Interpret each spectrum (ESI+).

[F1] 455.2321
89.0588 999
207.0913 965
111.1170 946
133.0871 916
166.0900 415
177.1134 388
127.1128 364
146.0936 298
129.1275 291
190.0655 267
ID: Small ions: 127.1128 C8H15O+, 111.1170 C8H15+. tR 3.6 min.

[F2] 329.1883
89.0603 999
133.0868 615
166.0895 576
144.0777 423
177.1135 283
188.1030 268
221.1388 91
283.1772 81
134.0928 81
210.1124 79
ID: Small ions: 89.0603 C4H9O2+. tR 3.0 min.

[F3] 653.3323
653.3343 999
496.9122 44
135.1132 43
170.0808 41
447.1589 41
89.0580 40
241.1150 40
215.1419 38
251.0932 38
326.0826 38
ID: Ion formula probably C28H54NaO15+. This ion alone may not settle the call. tR 2.9 min.

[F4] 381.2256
381.2235 999 [C19H34NaO6+ (precursor)]
321.2036 372 [C17H30NaO4+]
203.1758 61
121.1038 51
109.1010 48 [C8H13+]
137.1351 43
319.2347 41
261.1831 37 [C15H26NaO2+]
165.0866 36
322.2032 36
ID: Ion formula probably C19H34NaO6+. This scan alone may not settle the call. tR 6.0 min.

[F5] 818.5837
255.2326 999 [C16H31O2+]
818.5837 356 [C40H84NO15+ (precursor)]
256.2364 164
133.0865 83
89.0599 57 [C4H9O2+]
ID: Likely CCCCCCCCCCCCCC(=O)OCCOCCOCCOCCOCCOCCOCCOCCOCCOCCOCCOCCOCCO or a close isomer (C40H80O15, [M+NH4]+). Class: Fatty Acyls. tR 6.7 min.
Chance of each structure for C40H80O15 [M+NH4]+: 0.78 CCCCCCCCCCCCCC(=O)OCCOCCOCCOCCOCCOCCOCCOCCOCCOCCOCCOCCOCCO | 0.22 none of these

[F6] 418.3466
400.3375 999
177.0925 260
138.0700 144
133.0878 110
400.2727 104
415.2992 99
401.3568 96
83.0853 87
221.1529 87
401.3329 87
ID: Precursor loses H2O to 400.3375. Small ions: 83.0853 C6H11+. tR 7.5 min.

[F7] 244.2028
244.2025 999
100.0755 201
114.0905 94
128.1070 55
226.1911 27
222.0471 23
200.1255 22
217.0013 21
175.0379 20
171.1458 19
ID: No annotation. tR 0.5 min.

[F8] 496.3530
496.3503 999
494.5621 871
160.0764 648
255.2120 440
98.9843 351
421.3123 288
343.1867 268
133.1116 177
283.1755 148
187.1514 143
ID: Unknown. tR 8.6 min.

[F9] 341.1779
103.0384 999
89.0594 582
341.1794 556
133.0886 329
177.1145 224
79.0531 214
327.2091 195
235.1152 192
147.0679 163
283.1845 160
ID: Small ions: 103.0384 C4H7O3+, 89.0594 C4H9O2+. tR 2.3 min.

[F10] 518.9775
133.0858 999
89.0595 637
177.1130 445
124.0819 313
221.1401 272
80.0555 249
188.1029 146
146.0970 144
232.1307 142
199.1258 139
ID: Small ions: 146.0970 C10H12N+, 89.0595 C4H9O2+. tR 3.7 min.

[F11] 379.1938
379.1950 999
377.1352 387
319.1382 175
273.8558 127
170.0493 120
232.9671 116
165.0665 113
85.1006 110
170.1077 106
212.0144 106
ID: Ion formula probably C16H28N4NaO5+. This ion alone may not settle the call. tR 2.1 min.

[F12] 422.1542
422.1546 999 [C20H25FN3O4S+ (precursor)]
270.1392 524 [C16H17FN3+]
284.1558 155 [C17H19FN3+]
271.1485 129
342.1652 109
256.1227 70
282.1416 69 [C17H17FN3+]
242.1071 62 [C11H15FN2O3+•]
254.1099 55 [C15H13FN3+]
255.1142 45
ID: Tentatively CC(C)c1nc(N(C)S(C)(=O)=O)nc(-c2ccc(F)cc2)c1C=CC1OCCO1 or a related isomer (C20H24FN3O4S, [M+H]+). tR 5.3 min.

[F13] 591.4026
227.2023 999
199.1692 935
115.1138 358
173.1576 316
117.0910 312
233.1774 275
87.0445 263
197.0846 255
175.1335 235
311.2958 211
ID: Small ions: 87.0445 C4H7O2+. tR 8.6 min.

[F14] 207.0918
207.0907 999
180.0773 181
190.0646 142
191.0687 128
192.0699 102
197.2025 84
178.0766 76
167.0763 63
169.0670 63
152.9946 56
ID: The ion is C14H11N2+. This scan alone may not settle the call. tR 4.5 min.

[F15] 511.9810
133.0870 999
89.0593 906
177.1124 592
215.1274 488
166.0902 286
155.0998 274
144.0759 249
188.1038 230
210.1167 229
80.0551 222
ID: Small ions: 89.0593 C4H9O2+. tR 3.7 min.

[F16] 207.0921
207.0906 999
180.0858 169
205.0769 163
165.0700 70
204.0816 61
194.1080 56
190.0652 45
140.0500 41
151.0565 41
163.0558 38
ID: Ion formula probably C14H11N2+. tR 4.2 min.

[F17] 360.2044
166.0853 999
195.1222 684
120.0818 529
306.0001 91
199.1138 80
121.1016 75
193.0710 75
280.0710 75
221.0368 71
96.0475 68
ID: Small ions: 121.1016 C9H13+, 120.0818 C8H10N+. tR 0.7 min.

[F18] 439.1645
207.0923 999 [C14H11N2+]
403.1437 424 [C22H20ClN6+]
421.1551 350 [C22H22ClN6O+]
375.1367 210
235.1001 164 [C13H16ClN2+]
180.0807 148 [C13H10N+]
206.0849 130
423.1509 125
192.0794 109 [C8H15ClNO2+]
208.0958 109
ID: Ion C22H24ClN6O2+, likely [M+H]+ of C22H23ClN6O2; structure open. Class: Azoles. tR 3.8 min.
Chance of each structure for C22H23ClN6O2 [M+H]+: 0.19 CC(O)CCc1nc(Cl)c(CO)n1Cc1ccc(-c2ccccc2-c2nn[nH]n2)cc1 | 0.15 CCCC(O)c1nc(Cl)c(CO)n1Cc1ccc(-c2ccccc2-c2nn[nH]n2)cc1 | 0.66 none of these

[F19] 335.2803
195.1232 999 [C8H19O5+]
89.0589 461
133.0863 440
196.1255 154
335.2793 125 [C18H39O5+ (precursor)]
107.0711 114 [C4H11O3+]
177.1133 110
85.1010 76 [C6H13+]
151.0984 58
195.0869 39
ID: Tentatively 2-[2-[2-(2-decoxyethoxy)ethoxy]ethoxy]ethanol, CCCCCCCCCCOCCOCCOCCOCCO or a related isomer (C18H38O5, [M+H]+). tR 5.8 min.
Chance of each structure for C18H38O5 [M+H]+: 0.56 2-[2-[2-(2-decoxyethoxy)ethoxy]ethoxy]ethanol, CCCCCCCCCCOCCOCCOCCOCCO | 0.06 2-[2-[2-[2-(3-methylnonoxy)ethoxy]ethoxy]ethoxy]ethanol, CCCCCCC(C)CCOCCOCCOCCOCCO | 0.03 2-[2-[2-[2-(2-methylnonoxy)ethoxy]ethoxy]ethoxy]ethanol, CCCCCCCC(C)COCCOCCOCCOCCO | 0.35 none of these

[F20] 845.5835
255.2321 999 [C16H31O2+]
256.2354 174
845.5844 167 [C42H85O16+ (precursor)]
133.0868 78
89.0597 53 [C4H9O2+]
177.1128 35
ID: Tentatively CCCCCCCCCCCCCC(=O)OCCOCCOCCOCCOCCOCCOCCOCCOCCOCCOCCOCCOCCOCCO or a related isomer (C42H84O16, [M+H]+). tR 6.7 min.
Chance of each structure for C42H84O16 [M+H]+: 0.62 CCCCCCCCCCCCCC(=O)OCCOCCOCCOCCOCCOCCOCCOCCOCCOCCOCCOCCOCCOCCO | 0.38 none of these

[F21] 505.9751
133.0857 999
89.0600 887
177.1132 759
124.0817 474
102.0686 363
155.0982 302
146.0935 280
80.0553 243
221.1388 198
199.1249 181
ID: Small ions: 89.0600 C4H9O2+. tR 3.7 min.

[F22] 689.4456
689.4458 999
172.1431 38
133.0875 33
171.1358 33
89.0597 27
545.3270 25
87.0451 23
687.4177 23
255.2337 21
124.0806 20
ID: Small ions: 89.0597 C4H9O2+, 87.0451 C4H7O2+. tR 7.0 min.

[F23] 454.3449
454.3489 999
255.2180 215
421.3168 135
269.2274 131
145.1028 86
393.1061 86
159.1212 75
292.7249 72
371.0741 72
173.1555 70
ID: Not annotated. tR 7.8 min.

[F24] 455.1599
207.0934 999
223.0852 673 [C8H16ClN2O3+]
375.1146 460
180.0803 437 [C13H10N+]
89.0598 410
177.1131 349
133.0861 337
437.1489 289 [C22H22ClN6O2+]
222.0781 218 [C12H8N5+]
206.0847 212 [C14H10N2+•]
ID: Ion formula probably C22H24ClN6O3+. This scan alone may not settle the call. tR 3.3 min.

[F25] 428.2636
133.0868 999
89.0599 833 [C4H9O2+]
177.1119 583 [C8H17O4+]
155.0996 353
221.1386 210 [C10H21O5+]
124.0813 199
199.1268 194
102.0675 180
80.0547 109
146.0938 92
ID: Ion formula probably C22H38NO7+. This spectrum alone may not be enough to confirm it. tR 3.2 min.

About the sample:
Organism or sample type: Homo sapiens
Mass spectrometer: maXis
Study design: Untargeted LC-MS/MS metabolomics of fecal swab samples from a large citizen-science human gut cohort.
Clinical group: unhealthy (not otherwise specified)
Material: feces
Extract: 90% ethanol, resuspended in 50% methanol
Dataset: AmericanGut3K dataset
Keywords: Fecal
MassIVE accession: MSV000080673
